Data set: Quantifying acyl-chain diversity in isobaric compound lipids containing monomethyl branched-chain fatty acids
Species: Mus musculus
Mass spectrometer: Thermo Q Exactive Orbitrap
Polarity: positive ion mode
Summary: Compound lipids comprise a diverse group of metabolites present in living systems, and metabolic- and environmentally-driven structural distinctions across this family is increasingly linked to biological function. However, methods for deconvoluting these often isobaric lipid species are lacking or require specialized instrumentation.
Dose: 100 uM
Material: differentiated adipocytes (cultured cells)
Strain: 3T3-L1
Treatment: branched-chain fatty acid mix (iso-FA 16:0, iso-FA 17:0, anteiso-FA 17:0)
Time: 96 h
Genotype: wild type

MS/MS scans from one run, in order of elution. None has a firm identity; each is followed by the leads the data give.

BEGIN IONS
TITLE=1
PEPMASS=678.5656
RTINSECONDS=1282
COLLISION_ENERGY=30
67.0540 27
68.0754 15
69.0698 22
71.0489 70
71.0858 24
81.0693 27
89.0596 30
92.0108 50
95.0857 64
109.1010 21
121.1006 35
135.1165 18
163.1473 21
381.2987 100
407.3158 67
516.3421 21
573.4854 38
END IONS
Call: Best ion formula, uncertain: C41H76NO6+.
Peak formulas, by exact mass: 67.0540 C5H7+; 69.0698 C5H9+; 71.0489 C4H7O+; 71.0858 C5H11+; 81.0693 C6H9+; 95.0857 C7H11+; 109.1010 C8H13+; 121.1006 C9H13+; 135.1165 C10H15+; 163.1473 C12H19+; 381.2987 C23H41O4+; 407.3158 C25H43O4+; 573.4854 C37H65O4+

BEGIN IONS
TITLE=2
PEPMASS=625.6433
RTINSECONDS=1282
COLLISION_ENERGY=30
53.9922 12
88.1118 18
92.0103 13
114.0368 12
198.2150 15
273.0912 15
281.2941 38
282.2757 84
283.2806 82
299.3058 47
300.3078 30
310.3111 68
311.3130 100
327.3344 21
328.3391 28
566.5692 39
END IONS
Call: Neutral losses: C3H9N to 566.5692. Small ions: 88.1118 C5H14N+. No confident formula. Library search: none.

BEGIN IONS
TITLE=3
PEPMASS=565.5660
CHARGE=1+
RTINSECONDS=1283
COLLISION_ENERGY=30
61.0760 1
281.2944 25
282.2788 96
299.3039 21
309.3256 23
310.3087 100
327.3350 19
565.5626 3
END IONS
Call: The ion is C36H73N2O2+. Class: Fatty Acyls.
Peak formulas, by exact mass: 281.2944 C18H37N2+; 282.2788 C18H36NO+; 309.3256 C20H41N2+; 565.5626 precursor
